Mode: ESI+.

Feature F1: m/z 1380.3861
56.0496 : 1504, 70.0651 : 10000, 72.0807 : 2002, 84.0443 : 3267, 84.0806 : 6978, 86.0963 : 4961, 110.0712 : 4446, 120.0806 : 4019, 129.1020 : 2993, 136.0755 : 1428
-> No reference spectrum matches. No formula scored well. By mass alone: 136.0755 C8H10NO+, 129.1020 C6H13N2O+, 120.0806 C8H10N+, 110.0712 C5H8N3+, 86.0963 C5H12N+, 84.0806 C5H10N+, 84.0443 C4H6NO+, 72.0807 C4H10N+, 70.0651 C4H8N+, 56.0496 C3H6N+. Possible markers: 120.0806 (phenylalanine immonium), 110.0712 (histidine immonium), 86.0963 (leucine or isoleucine immonium). Retention time: 4.9 min.

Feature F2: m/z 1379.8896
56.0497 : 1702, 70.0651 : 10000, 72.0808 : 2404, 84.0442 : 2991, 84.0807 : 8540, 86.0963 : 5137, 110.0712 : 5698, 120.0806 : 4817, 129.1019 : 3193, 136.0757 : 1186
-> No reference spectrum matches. No formula scored well. By mass alone: 136.0757 C8H10NO+, 129.1019 C6H13N2O+, 120.0806 C8H10N+, 110.0712 C5H8N3+, 86.0963 C5H12N+, 84.0807 C5H10N+, 84.0442 C4H6NO+, 72.0808 C4H10N+, 70.0651 C4H8N+, 56.0497 C3H6N+. Possible markers: 120.0806 (phenylalanine immonium), 110.0712 (histidine immonium), 86.0963 (leucine or isoleucine immonium). Retention time: 4.9 min.

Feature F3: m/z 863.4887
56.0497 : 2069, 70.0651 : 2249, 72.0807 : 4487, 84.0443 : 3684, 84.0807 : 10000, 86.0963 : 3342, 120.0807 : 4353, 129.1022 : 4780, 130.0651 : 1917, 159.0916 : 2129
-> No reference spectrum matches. No formula scored well. By mass alone: 159.0916 C10H11N2+, 130.0651 C9H8N+, 129.1022 C6H13N2O+, 120.0807 C8H10N+, 86.0963 C5H12N+, 84.0807 C5H10N+, 84.0443 C4H6NO+, 72.0807 C4H10N+, 70.0651 C4H8N+, 56.0497 C3H6N+. Possible markers: 159.0916 (tryptophan immonium), 130.0651 (indole methylene), 120.0807 (phenylalanine immonium). Retention time: 4.5 min.

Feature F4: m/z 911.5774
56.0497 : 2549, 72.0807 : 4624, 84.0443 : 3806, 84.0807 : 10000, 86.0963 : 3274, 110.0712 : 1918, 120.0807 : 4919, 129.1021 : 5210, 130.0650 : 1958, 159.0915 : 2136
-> Likely formula C21H40N4O6 ([2M+Na]+, ion C42H80N8NaO12+). Another ion of the same compound would help confirm this. Estimated probability 0.87. Retention time: 4.4 min.
Peak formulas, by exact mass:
56.0497: C3H6N+
72.0807: C4H10N+
84.0443: C4H6NO+
84.0807: C5H10N+
86.0963: C5H12N+
110.0712: C5H8N3+
120.0807: C8H10N+
129.1021: C6H13N2O+
130.0650: C9H8N+
159.0915: C10H11N2+

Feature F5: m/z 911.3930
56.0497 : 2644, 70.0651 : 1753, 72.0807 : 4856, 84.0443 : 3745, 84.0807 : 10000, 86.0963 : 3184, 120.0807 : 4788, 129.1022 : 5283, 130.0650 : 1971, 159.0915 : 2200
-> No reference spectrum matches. No formula scored well. By mass alone: 159.0915 C10H11N2+, 130.0650 C9H8N+, 129.1022 C6H13N2O+, 120.0807 C8H10N+, 86.0963 C5H12N+, 84.0807 C5H10N+, 84.0443 C4H6NO+, 72.0807 C4H10N+, 70.0651 C4H8N+, 56.0497 C3H6N+. Possible markers: 159.0915 (tryptophan immonium), 130.0650 (indole methylene), 120.0807 (phenylalanine immonium). Retention time: 4.4 min.

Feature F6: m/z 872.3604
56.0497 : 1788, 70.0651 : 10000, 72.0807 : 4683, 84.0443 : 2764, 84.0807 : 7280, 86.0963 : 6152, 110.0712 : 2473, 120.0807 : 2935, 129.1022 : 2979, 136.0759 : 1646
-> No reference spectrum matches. No formula scored well. By mass alone: 136.0759 C8H10NO+, 129.1022 C6H13N2O+, 120.0807 C8H10N+, 110.0712 C5H8N3+, 86.0963 C5H12N+, 84.0807 C5H10N+, 84.0443 C4H6NO+, 72.0807 C4H10N+, 70.0651 C4H8N+, 56.0497 C3H6N+. Possible markers: 136.0759 (tyrosine immonium), 120.0807 (phenylalanine immonium), 110.0712 (histidine immonium). Retention time: 5.0 min.

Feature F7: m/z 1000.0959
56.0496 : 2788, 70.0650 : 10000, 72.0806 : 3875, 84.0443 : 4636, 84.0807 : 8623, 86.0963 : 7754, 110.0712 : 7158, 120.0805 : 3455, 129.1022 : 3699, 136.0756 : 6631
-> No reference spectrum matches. No formula scored well. By mass alone: 136.0756 C8H10NO+, 129.1022 C6H13N2O+, 120.0805 C8H10N+, 110.0712 C5H8N3+, 86.0963 C5H12N+, 84.0807 C5H10N+, 84.0443 C4H6NO+, 72.0806 C4H10N+, 70.0650 C4H8N+, 56.0496 C3H6N+. Possible markers: 136.0756 (tyrosine immonium), 120.0805 (phenylalanine immonium), 110.0712 (histidine immonium). Retention time: 4.8 min.

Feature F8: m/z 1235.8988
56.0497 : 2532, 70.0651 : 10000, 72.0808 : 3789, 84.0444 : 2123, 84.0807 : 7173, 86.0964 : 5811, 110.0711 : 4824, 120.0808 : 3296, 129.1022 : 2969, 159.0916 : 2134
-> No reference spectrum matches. No formula scored well. By mass alone: 159.0916 C10H11N2+, 129.1022 C6H13N2O+, 120.0808 C8H10N+, 110.0711 C5H8N3+, 86.0964 C5H12N+, 84.0807 C5H10N+, 84.0444 C4H6NO+, 72.0808 C4H10N+, 70.0651 C4H8N+, 56.0497 C3H6N+. Possible markers: 159.0916 (tryptophan immonium), 120.0808 (phenylalanine immonium), 110.0711 (histidine immonium). Retention time: 4.8 min.

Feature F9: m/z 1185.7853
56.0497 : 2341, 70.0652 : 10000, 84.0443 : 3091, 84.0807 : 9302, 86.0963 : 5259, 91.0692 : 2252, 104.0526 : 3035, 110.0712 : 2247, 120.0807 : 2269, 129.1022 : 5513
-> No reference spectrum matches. No formula scored well. By mass alone: 129.1022 C6H13N2O+, 120.0807 C8H10N+, 110.0712 C5H8N3+, 86.0963 C5H12N+, 84.0807 C5H10N+, 84.0443 C4H6NO+, 70.0652 C4H8N+, 56.0497 C3H6N+. Possible markers: 120.0807 (phenylalanine immonium), 110.0712 (histidine immonium), 86.0963 (leucine or isoleucine immonium). Retention time: 4.6 min.

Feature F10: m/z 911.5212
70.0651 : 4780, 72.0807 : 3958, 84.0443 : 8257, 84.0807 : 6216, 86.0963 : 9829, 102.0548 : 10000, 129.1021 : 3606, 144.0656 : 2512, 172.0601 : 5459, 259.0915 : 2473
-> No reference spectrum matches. No formula scored well. By mass alone: 144.0656 C6H10NO3+, 129.1021 C6H13N2O+, 102.0548 C4H8NO2+, 86.0963 C5H12N+, 84.0807 C5H10N+, 84.0443 C4H6NO+, 72.0807 C4H10N+, 70.0651 C4H8N+. Possible markers: 86.0963 (leucine or isoleucine immonium), 84.0807 (lysine or pipecolate immonium), 84.0443 (glutamate or glutamine fragment). Retention time: 4.8 min.

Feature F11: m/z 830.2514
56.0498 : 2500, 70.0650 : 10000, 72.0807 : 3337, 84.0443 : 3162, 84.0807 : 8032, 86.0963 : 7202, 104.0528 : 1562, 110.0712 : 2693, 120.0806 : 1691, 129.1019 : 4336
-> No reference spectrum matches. No formula scored well. By mass alone: 129.1019 C6H13N2O+, 120.0806 C8H10N+, 110.0712 C5H8N3+, 86.0963 C5H12N+, 84.0807 C5H10N+, 84.0443 C4H6NO+, 72.0807 C4H10N+, 70.0650 C4H8N+, 56.0498 C3H6N+. Possible markers: 120.0806 (phenylalanine immonium), 110.0712 (histidine immonium), 86.0963 (leucine or isoleucine immonium). Retention time: 4.8 min.

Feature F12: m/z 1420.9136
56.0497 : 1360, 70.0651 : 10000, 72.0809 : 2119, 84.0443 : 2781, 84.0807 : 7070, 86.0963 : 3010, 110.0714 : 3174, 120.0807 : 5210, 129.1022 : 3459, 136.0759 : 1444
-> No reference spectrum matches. No formula scored well. By mass alone: 136.0759 C8H10NO+, 129.1022 C6H13N2O+, 120.0807 C8H10N+, 110.0714 C5H8N3+, 86.0963 C5H12N+, 84.0807 C5H10N+, 84.0443 C4H6NO+, 72.0809 C4H10N+, 70.0651 C4H8N+, 56.0497 C3H6N+. Possible markers: 120.0807 (phenylalanine immonium), 110.0714 (histidine immonium), 86.0963 (leucine or isoleucine immonium). Retention time: 4.9 min.

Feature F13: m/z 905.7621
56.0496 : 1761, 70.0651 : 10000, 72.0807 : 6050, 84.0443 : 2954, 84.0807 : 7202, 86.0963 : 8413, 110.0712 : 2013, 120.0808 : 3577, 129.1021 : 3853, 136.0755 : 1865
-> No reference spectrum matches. No formula scored well. By mass alone: 136.0755 C8H10NO+, 129.1021 C6H13N2O+, 120.0808 C8H10N+, 110.0712 C5H8N3+, 86.0963 C5H12N+, 84.0807 C5H10N+, 84.0443 C4H6NO+, 72.0807 C4H10N+, 70.0651 C4H8N+, 56.0496 C3H6N+. Possible markers: 136.0755 (tyrosine immonium), 120.0808 (phenylalanine immonium), 110.0712 (histidine immonium). Retention time: 5.0 min.

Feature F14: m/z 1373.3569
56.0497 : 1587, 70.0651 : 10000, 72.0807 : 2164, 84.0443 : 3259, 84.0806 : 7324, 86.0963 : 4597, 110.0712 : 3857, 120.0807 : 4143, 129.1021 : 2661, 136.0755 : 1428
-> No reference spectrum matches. No formula scored well. By mass alone: 136.0755 C8H10NO+, 129.1021 C6H13N2O+, 120.0807 C8H10N+, 110.0712 C5H8N3+, 86.0963 C5H12N+, 84.0806 C5H10N+, 84.0443 C4H6NO+, 72.0807 C4H10N+, 70.0651 C4H8N+, 56.0497 C3H6N+. Possible markers: 120.0807 (phenylalanine immonium), 110.0712 (histidine immonium), 86.0963 (leucine or isoleucine immonium). Retention time: 4.9 min.

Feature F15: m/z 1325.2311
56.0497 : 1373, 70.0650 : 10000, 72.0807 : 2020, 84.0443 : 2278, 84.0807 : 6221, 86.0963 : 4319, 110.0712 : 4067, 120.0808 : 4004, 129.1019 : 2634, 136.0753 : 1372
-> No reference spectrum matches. No formula scored well. By mass alone: 129.1019 C6H13N2O+, 120.0808 C8H10N+, 110.0712 C5H8N3+, 86.0963 C5H12N+, 84.0807 C5H10N+, 84.0443 C4H6NO+, 72.0807 C4H10N+, 70.0650 C4H8N+, 56.0497 C3H6N+. Possible markers: 120.0808 (phenylalanine immonium), 110.0712 (histidine immonium), 86.0963 (leucine or isoleucine immonium). Retention time: 4.9 min.

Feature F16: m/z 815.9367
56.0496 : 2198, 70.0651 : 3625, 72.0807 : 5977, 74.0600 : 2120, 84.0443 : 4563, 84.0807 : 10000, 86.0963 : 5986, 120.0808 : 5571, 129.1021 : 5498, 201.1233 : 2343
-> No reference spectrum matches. No formula scored well. By mass alone: 129.1021 C6H13N2O+, 120.0808 C8H10N+, 86.0963 C5H12N+, 84.0807 C5H10N+, 84.0443 C4H6NO+, 74.0600 C3H8NO+, 72.0807 C4H10N+, 70.0651 C4H8N+, 56.0496 C3H6N+. Possible markers: 120.0808 (phenylalanine immonium), 86.0963 (leucine or isoleucine immonium), 84.0807 (lysine or pipecolate immonium). Retention time: 4.5 min.

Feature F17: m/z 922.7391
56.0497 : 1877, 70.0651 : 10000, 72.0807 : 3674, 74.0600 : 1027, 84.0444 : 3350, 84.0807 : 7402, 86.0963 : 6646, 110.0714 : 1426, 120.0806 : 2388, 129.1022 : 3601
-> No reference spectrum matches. No formula scored well. By mass alone: 129.1022 C6H13N2O+, 120.0806 C8H10N+, 110.0714 C5H8N3+, 86.0963 C5H12N+, 84.0807 C5H10N+, 84.0444 C4H6NO+, 74.0600 C3H8NO+, 72.0807 C4H10N+, 70.0651 C4H8N+, 56.0497 C3H6N+. Possible markers: 120.0806 (phenylalanine immonium), 86.0963 (leucine or isoleucine immonium), 84.0807 (lysine or pipecolate immonium). Retention time: 5.0 min.

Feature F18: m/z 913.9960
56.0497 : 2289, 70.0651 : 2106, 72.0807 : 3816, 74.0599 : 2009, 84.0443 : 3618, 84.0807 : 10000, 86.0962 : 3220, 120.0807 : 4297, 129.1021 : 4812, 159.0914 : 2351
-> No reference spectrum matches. No formula scored well. By mass alone: 159.0914 C10H11N2+, 129.1021 C6H13N2O+, 120.0807 C8H10N+, 86.0962 C5H12N+, 84.0807 C5H10N+, 84.0443 C4H6NO+, 74.0599 C3H8NO+, 72.0807 C4H10N+, 70.0651 C4H8N+, 56.0497 C3H6N+. Possible markers: 159.0914 (tryptophan immonium), 120.0807 (phenylalanine immonium), 86.0962 (leucine or isoleucine immonium). Retention time: 4.5 min.

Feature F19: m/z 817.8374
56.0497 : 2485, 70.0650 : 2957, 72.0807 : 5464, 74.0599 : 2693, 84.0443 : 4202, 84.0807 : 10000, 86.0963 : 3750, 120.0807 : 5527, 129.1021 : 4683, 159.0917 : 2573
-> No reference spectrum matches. No formula scored well. By mass alone: 159.0917 C10H11N2+, 129.1021 C6H13N2O+, 120.0807 C8H10N+, 86.0963 C5H12N+, 84.0807 C5H10N+, 84.0443 C4H6NO+, 74.0599 C3H8NO+, 72.0807 C4H10N+, 70.0650 C4H8N+, 56.0497 C3H6N+. Possible markers: 159.0917 (tryptophan immonium), 120.0807 (phenylalanine immonium), 86.0963 (leucine or isoleucine immonium). Retention time: 4.5 min.

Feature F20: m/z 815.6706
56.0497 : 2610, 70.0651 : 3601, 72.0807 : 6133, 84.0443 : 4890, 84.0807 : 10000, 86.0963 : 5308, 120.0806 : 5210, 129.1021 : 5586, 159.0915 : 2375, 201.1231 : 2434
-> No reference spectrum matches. No formula scored well. By mass alone: 159.0915 C10H11N2+, 129.1021 C6H13N2O+, 120.0806 C8H10N+, 86.0963 C5H12N+, 84.0807 C5H10N+, 84.0443 C4H6NO+, 72.0807 C4H10N+, 70.0651 C4H8N+, 56.0497 C3H6N+. Possible markers: 159.0915 (tryptophan immonium), 120.0806 (phenylalanine immonium), 86.0963 (leucine or isoleucine immonium). Retention time: 4.5 min.

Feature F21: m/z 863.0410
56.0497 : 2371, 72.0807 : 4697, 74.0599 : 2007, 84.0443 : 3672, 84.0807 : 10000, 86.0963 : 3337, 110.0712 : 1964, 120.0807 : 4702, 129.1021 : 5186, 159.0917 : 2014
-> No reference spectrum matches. No formula scored well. By mass alone: 159.0917 C10H11N2+, 129.1021 C6H13N2O+, 120.0807 C8H10N+, 110.0712 C5H8N3+, 86.0963 C5H12N+, 84.0807 C5H10N+, 84.0443 C4H6NO+, 74.0599 C3H8NO+, 72.0807 C4H10N+, 56.0497 C3H6N+. Possible markers: 159.0917 (tryptophan immonium), 120.0807 (phenylalanine immonium), 110.0712 (histidine immonium). Retention time: 4.5 min.

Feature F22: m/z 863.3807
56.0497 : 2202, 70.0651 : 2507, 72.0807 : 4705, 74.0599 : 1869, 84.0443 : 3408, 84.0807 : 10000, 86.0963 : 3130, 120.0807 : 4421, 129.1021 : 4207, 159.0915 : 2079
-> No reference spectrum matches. No formula scored well. By mass alone: 159.0915 C10H11N2+, 129.1021 C6H13N2O+, 120.0807 C8H10N+, 86.0963 C5H12N+, 84.0807 C5H10N+, 84.0443 C4H6NO+, 74.0599 C3H8NO+, 72.0807 C4H10N+, 70.0651 C4H8N+, 56.0497 C3H6N+. Possible markers: 159.0915 (tryptophan immonium), 120.0807 (phenylalanine immonium), 86.0963 (leucine or isoleucine immonium). Retention time: 4.5 min.

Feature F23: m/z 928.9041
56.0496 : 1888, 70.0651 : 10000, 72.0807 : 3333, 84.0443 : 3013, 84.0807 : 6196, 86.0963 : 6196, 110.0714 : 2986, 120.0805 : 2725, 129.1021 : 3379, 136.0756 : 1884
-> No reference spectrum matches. No formula scored well. By mass alone: 136.0756 C8H10NO+, 129.1021 C6H13N2O+, 120.0805 C8H10N+, 86.0963 C5H12N+, 84.0807 C5H10N+, 84.0443 C4H6NO+, 72.0807 C4H10N+, 70.0651 C4H8N+, 56.0496 C3H6N+. Possible markers: 136.0756 (tyrosine immonium), 120.0805 (phenylalanine immonium), 86.0963 (leucine or isoleucine immonium). Retention time: 5.1 min.

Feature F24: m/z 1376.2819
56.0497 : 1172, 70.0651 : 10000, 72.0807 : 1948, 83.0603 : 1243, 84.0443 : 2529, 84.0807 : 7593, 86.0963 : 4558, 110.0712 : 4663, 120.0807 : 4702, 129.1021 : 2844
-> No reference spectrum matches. No formula scored well. By mass alone: 129.1021 C6H13N2O+, 120.0807 C8H10N+, 110.0712 C5H8N3+, 86.0963 C5H12N+, 84.0807 C5H10N+, 84.0443 C4H6NO+, 83.0603 C4H7N2+, 72.0807 C4H10N+, 70.0651 C4H8N+, 56.0497 C3H6N+. Possible markers: 120.0807 (phenylalanine immonium), 110.0712 (histidine immonium), 86.0963 (leucine or isoleucine immonium). Retention time: 4.9 min.

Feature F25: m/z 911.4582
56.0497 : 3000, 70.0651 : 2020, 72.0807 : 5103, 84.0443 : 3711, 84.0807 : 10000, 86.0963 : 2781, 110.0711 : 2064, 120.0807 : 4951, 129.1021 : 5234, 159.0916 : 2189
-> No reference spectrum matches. No formula scored well. By mass alone: 159.0916 C10H11N2+, 129.1021 C6H13N2O+, 120.0807 C8H10N+, 110.0711 C5H8N3+, 86.0963 C5H12N+, 84.0807 C5H10N+, 84.0443 C4H6NO+, 72.0807 C4H10N+, 70.0651 C4H8N+, 56.0497 C3H6N+. Possible markers: 159.0916 (tryptophan immonium), 120.0807 (phenylalanine immonium), 110.0711 (histidine immonium). Retention time: 4.4 min.

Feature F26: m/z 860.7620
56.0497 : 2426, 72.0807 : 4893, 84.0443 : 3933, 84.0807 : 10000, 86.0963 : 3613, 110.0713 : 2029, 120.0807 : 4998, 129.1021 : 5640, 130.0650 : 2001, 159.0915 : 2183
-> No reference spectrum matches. No formula scored well. By mass alone: 159.0915 C10H11N2+, 130.0650 C9H8N+, 129.1021 C6H13N2O+, 120.0807 C8H10N+, 110.0713 C5H8N3+, 86.0963 C5H12N+, 84.0807 C5H10N+, 84.0443 C4H6NO+, 72.0807 C4H10N+, 56.0497 C3H6N+. Possible markers: 159.0915 (tryptophan immonium), 130.0650 (indole methylene), 120.0807 (phenylalanine immonium). Retention time: 4.4 min.

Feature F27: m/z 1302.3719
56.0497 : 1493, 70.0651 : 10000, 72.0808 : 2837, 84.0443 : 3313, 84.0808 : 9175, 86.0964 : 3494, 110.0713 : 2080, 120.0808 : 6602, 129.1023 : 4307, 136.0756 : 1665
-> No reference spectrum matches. No formula scored well. By mass alone: 136.0756 C8H10NO+, 129.1023 C6H13N2O+, 120.0808 C8H10N+, 110.0713 C5H8N3+, 86.0964 C5H12N+, 84.0808 C5H10N+, 84.0443 C4H6NO+, 72.0808 C4H10N+, 70.0651 C4H8N+, 56.0497 C3H6N+. Possible markers: 136.0756 (tyrosine immonium), 120.0808 (phenylalanine immonium), 110.0713 (histidine immonium). Retention time: 5.0 min.

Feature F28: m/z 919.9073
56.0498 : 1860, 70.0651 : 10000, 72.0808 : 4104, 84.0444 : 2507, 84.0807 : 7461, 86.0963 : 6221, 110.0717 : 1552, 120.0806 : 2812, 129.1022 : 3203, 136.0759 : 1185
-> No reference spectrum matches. No formula scored well. By mass alone: 136.0759 C8H10NO+, 129.1022 C6H13N2O+, 120.0806 C8H10N+, 86.0963 C5H12N+, 84.0807 C5H10N+, 84.0444 C4H6NO+, 72.0808 C4H10N+, 70.0651 C4H8N+, 56.0498 C3H6N+. Possible markers: 120.0806 (phenylalanine immonium), 86.0963 (leucine or isoleucine immonium), 84.0807 (lysine or pipecolate immonium). Retention time: 5.0 min.

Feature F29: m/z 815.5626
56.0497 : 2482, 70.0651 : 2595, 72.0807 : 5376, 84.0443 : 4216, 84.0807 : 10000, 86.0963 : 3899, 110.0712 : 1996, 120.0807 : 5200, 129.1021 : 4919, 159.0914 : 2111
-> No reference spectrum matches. No formula scored well. By mass alone: 159.0914 C10H11N2+, 129.1021 C6H13N2O+, 120.0807 C8H10N+, 110.0712 C5H8N3+, 86.0963 C5H12N+, 84.0807 C5H10N+, 84.0443 C4H6NO+, 72.0807 C4H10N+, 70.0651 C4H8N+, 56.0497 C3H6N+. Possible markers: 159.0914 (tryptophan immonium), 120.0807 (phenylalanine immonium), 110.0712 (histidine immonium). Retention time: 4.4 min.

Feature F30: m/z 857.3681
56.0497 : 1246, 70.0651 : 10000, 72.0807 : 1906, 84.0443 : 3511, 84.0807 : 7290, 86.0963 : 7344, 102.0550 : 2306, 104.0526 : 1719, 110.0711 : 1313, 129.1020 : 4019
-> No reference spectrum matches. No formula scored well. By mass alone: 129.1020 C6H13N2O+, 110.0711 C5H8N3+, 102.0550 C4H8NO2+, 86.0963 C5H12N+, 84.0807 C5H10N+, 84.0443 C4H6NO+, 72.0807 C4H10N+, 70.0651 C4H8N+, 56.0497 C3H6N+. Possible markers: 86.0963 (leucine or isoleucine immonium), 84.0807 (lysine or pipecolate immonium), 84.0443 (glutamate or glutamine fragment). Retention time: 4.4 min.

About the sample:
Organism or sample type: Mus musculus
Acquired on: Q Exactive
Study design: Mice with a knockout of the bile acid conjugating enzyme BAAT (Baat) were compared with heterozygous and wild type littermates. Tissues, serum and longitudinal feces were profiled by untargeted LC-MS/MS to study bile acid conjugation and metabolome changes, including an antibiotic experiment.
Run details: genotype: Baat knockout; extract: 70% methanol; material: duodenum
Study: BAAT knockout mouse metabolome
Tags: Mouse, bile acid, BAAT
